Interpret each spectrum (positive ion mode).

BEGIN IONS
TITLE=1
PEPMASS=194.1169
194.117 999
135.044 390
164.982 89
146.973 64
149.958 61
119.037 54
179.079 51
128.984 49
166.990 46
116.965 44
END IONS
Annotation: Ion C11H16NO2+, likely [M+H]+ of C11H15NO2; structure open. Confidence 0.73. Retention time: 1.6 min.
Fragment ions: 194.117 precursor; 135.044 C8H7O2+ (loss of C3H9N); 119.037 C7H5NO+•

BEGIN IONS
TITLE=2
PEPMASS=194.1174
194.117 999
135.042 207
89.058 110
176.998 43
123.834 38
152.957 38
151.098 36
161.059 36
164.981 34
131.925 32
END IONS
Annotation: Ion C11H16NO2+, likely [M+H]+ of C11H15NO2; structure open. Retention time: 1.6 min.

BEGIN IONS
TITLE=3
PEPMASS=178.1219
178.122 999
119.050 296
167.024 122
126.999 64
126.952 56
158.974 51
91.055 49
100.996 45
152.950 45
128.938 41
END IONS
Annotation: Ion formula C11H16NO+; adduct and structure open. This scan alone may not settle the call. Retention time: 1.6 min.

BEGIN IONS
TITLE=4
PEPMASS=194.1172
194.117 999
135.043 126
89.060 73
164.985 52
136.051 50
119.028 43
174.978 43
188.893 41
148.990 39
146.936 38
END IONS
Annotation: Ion C11H16NO2+, likely [M+H]+ of C11H15NO2; structure open. Retention time: 1.6 min.

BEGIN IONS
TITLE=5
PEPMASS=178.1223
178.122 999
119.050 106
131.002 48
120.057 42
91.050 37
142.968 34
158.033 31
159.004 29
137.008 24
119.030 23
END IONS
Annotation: Ion formula C11H16NO+; adduct and structure open. Retention time: 1.7 min.

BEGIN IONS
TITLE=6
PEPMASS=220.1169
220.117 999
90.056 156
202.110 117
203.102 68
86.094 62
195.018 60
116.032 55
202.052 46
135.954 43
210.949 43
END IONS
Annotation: Ion C9H18NO5+, likely [M+H]+ of C9H17NO5; structure open. Retention time: 1.8 min.

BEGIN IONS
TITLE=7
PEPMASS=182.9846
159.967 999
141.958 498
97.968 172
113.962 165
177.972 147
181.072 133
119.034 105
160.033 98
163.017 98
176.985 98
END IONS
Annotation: Reads as inorganic or metal-containing ion. This scan alone may not settle the call. Confidence 0.78. Retention time: 1.8 min.

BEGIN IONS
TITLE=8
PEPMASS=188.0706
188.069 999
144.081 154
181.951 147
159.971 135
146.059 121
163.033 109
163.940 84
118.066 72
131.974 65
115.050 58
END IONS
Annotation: Ion formula C11H10NO2+; adduct and structure open. Retention time: 1.9 min.

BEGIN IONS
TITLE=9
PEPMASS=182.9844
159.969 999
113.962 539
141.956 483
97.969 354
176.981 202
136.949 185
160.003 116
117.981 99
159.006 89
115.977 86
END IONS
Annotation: Reads as inorganic or metal-containing ion. Confidence 0.80. Retention time: 1.9 min.

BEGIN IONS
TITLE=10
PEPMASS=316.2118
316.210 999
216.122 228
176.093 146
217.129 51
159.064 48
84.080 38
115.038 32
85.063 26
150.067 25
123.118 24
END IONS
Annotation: Tentative composition C16H30NO5+. Confidence 0.71. Retention time: 1.9 min.
Candidates for C16H29NO5 [M+H]+, with the chance of each: COC(=O)CCC(=O)OCCN1C(C)(C)CC(O)CC1(C)C, p=0.42; not listed, p=0.58
Fragment ions: 316.210 precursor; 216.122 C10H18NO4+ (loss of C6H12O); 159.064 C7H11O4+ (loss of C9H19NO); 150.067 C9H10O2+•; 123.118 C9H15+ (loss of C7H15NO5); 115.038 C5H7O3+; 84.080 C5H10N+

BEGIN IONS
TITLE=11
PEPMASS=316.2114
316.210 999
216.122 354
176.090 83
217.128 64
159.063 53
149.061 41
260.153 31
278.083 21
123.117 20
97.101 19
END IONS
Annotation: Ion C16H30NO5+, likely [M+H]+ of C16H29NO5; structure open. Confidence 0.87. Retention time: 2.0 min.
Candidates for C16H29NO5 [M+H]+, with the chance of each: COC(=O)CCC(=O)OCCN1C(C)(C)CC(O)CC1(C)C, p=0.38; C=C(CC(=O)OC)OOCCN1C(C)(C)CC(O)CC1(C)C, p=0.19; not listed, p=0.43
Fragment ions: 316.210 precursor; 216.122 C10H18NO4+ (loss of C6H12O); 176.090 C7H14NO4+ (loss of C9H16O); 123.117 C9H15+ (loss of C7H15NO5); 97.101 C7H13+

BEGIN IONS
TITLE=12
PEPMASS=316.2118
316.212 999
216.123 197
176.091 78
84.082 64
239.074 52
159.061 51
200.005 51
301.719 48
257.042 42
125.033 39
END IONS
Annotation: Ion C16H30NO5+, likely [M+H]+ of C16H29NO5; structure open. Retention time: 2.0 min.

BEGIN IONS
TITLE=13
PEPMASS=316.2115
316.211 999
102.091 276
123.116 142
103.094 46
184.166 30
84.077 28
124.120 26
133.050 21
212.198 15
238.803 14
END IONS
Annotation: Tentative composition C16H30NO5+. This scan alone may not settle the call. Confidence 0.70. Retention time: 2.0 min.
Candidates for C16H29NO5 [M+H]+, with the chance of each: COC(=O)CCC(=O)OCCN1C(C)(C)CC(O)CC1(C)C, p=0.26; not listed, p=0.74
Fragment ions: 316.211 precursor; 133.050 C5H9O4+ (loss of C11H21NO); 123.116 C9H15+ (loss of C7H15NO5); 102.091 C5H12NO+

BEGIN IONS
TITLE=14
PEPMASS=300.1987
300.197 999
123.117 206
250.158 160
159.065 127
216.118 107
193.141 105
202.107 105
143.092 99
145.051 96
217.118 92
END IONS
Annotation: Unknown. Retention time: 2.0 min.

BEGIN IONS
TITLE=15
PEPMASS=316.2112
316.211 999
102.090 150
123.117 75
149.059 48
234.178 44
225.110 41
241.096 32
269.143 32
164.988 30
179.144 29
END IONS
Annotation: Tentative composition C16H30NO5+. This scan alone may not settle the call. Retention time: 2.0 min.

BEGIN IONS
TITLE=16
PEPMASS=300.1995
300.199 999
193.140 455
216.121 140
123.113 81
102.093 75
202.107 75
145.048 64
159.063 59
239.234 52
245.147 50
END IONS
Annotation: Unknown. Retention time: 2.1 min.

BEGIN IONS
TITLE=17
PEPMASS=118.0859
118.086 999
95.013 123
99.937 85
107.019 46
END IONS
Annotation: Ion formula C5H12NO2+; adduct and structure open. Retention time: 2.2 min.

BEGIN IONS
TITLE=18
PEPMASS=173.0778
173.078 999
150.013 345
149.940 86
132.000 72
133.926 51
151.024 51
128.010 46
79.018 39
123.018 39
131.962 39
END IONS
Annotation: Unassigned. Retention time: 2.2 min.

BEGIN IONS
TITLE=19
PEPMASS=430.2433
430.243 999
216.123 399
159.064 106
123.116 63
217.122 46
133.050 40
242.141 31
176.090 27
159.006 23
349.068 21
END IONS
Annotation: [M+H]+ of C21H35NO8, probably COC(=O)CCC(=O)OCCN1C(C)(C)CC(OC(=O)CCC(=O)OC)CC1(C)C. Confidence 0.73. Retention time: 2.3 min.
Candidates for C21H35NO8 [M+H]+, with the chance of each: COC(=O)CCC(=O)OCCN1C(C)(C)CC(OC(=O)CCC(=O)OC)CC1(C)C, p=0.73; not listed, p=0.27
Fragment ions: 430.243 precursor; 217.122 C14H17O2+; 216.123 C10H18NO4+; 159.064 C7H11O4+ from *CCOC(=O)CCC(=O)OC; 133.050 C5H9O4+ from *OC(=O)CCC(=O)OC; 123.116 C9H15+

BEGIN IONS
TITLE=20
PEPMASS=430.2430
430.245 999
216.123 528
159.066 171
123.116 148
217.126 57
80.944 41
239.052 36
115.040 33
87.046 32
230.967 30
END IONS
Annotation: [M+H]+ of C21H35NO8, probably COC(=O)CCC(=O)OCCN1C(C)(C)CC(OC(=O)CCC(=O)OC)CC1(C)C. This scan alone may not settle the call. Confidence 0.73. Retention time: 2.3 min.
Candidates for C21H35NO8 [M+H]+, with the chance of each: COC(=O)CCC(=O)OCCN1C(C)(C)CC(OC(=O)CCC(=O)OC)CC1(C)C, p=0.73; not listed, p=0.27
Fragment ions: 430.245 precursor; 216.123 C10H18NO4+; 159.066 C7H11O4+ from *CCOC(=O)CCC(=O)OC; 123.116 C9H15+

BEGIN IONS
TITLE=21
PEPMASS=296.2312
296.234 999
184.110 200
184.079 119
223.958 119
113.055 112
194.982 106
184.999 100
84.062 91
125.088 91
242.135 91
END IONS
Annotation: No annotation. Retention time: 2.4 min.

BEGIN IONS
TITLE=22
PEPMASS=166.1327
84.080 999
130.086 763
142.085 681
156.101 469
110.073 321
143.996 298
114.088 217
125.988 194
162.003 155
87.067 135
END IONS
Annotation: Tentative composition C9H16N3+. Some main peaks are unassigned, so the spectrum may be mixed. Retention time: 2.5 min.

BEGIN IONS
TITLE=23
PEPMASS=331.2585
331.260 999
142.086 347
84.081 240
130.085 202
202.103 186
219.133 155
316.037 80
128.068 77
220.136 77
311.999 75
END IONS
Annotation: Not annotated. Retention time: 2.5 min.

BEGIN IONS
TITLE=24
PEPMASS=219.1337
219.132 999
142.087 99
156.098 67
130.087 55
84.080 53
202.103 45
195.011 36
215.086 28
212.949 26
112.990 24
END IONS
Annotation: Ion C9H19N2O4+, likely [M+H]+ of C9H18N2O4; structure open. Retention time: 2.5 min.

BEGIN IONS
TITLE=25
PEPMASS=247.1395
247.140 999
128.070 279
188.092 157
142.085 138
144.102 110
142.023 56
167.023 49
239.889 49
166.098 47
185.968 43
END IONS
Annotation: Candidate ion formulas, none certain: C9H19N4O4+ (score 0.10, explains 38%). Retention time: 2.5 min.

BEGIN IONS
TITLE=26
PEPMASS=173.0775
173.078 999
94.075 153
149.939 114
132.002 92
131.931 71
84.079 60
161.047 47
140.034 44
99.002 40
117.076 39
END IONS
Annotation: Unassigned. Retention time: 2.5 min.

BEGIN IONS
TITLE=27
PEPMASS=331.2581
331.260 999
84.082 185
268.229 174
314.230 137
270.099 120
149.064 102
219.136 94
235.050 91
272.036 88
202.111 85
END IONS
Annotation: Neutral losses: NH3 to 314.230. Retention time: 2.5 min.

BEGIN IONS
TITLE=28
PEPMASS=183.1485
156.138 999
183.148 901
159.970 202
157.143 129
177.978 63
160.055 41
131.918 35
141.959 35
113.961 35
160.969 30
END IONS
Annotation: Ion C10H19N2O+, likely [M+H]+ of C10H18N2O; structure open. This scan alone may not settle the call. Confidence 0.85. Retention time: 2.5 min.
Fragment ions: 183.148 precursor; 156.138 C9H18NO+ (loss of HCN)

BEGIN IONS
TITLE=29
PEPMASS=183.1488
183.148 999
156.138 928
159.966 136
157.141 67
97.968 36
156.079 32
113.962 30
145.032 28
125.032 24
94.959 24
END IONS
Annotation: Ion C10H19N2O+, likely [M+H]+ of C10H18N2O; structure open. This scan alone may not settle the call. Confidence 0.86. Retention time: 2.6 min.
Fragment ions: 183.148 precursor; 156.138 C9H18NO+ (loss of HCN)

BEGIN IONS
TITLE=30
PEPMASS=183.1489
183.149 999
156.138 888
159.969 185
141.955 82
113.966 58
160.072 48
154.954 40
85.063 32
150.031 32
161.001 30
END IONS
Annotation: Ion C10H19N2O+, likely [M+H]+ of C10H18N2O; structure open. Confidence 0.77. Retention time: 2.6 min.
Fragment ions: 183.149 precursor; 156.138 C9H18NO+ (loss of HCN)

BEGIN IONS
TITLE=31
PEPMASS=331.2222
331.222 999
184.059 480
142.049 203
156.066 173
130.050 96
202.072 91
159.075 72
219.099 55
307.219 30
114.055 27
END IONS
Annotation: Tentative composition C16H31N2O5+. Another ion of the same compound would help confirm this. Retention time: 2.6 min.

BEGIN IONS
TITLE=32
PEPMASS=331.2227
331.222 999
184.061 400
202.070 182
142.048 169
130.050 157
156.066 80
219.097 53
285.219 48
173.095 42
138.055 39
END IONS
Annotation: Ion C16H31N2O5+, likely [M+H]+ of C16H30N2O5; structure open. Retention time: 2.6 min.

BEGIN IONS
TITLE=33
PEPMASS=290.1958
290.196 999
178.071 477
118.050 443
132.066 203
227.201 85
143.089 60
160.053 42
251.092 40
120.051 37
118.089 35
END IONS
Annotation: Ion C14H28NO5+, likely [M+H]+ of C14H27NO5; structure open. This scan alone may not settle the call. Confidence 0.77. Retention time: 2.7 min.
Fragment ions: 290.196 precursor; 178.071 C6H12NO5+ (loss of C8H16); 132.066 C5H10NO3+ (loss of C9H18O2); 118.050 C4H8NO3+ (loss of C10H20O2)

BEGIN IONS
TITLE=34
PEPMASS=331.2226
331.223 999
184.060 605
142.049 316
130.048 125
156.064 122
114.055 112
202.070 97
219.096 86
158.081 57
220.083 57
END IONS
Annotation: Ion C16H31N2O5+, likely [M+H]+ of C16H30N2O5; structure open. Likely class: Carboxylic acids and derivatives. This scan alone may not settle the call. Confidence 0.87. Retention time: 2.7 min.
Fragment ions: 331.223 precursor; 219.096 C8H15N2O5+ (loss of C8H16); 202.070 C8H12NO5+ (loss of C8H19N); 158.081 C7H12NO3+ (loss of C9H19NO2); 142.049 C6H8NO3+ (loss of C10H23NO2); 130.048 C5H8NO3+; 114.055 C5H8NO2+

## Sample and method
Organism: Mus musculus
Acquired on: Bruker impact HD (Q-TOF)
Study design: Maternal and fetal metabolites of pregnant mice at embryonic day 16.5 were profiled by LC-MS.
Time: embryonic day 16.5
Data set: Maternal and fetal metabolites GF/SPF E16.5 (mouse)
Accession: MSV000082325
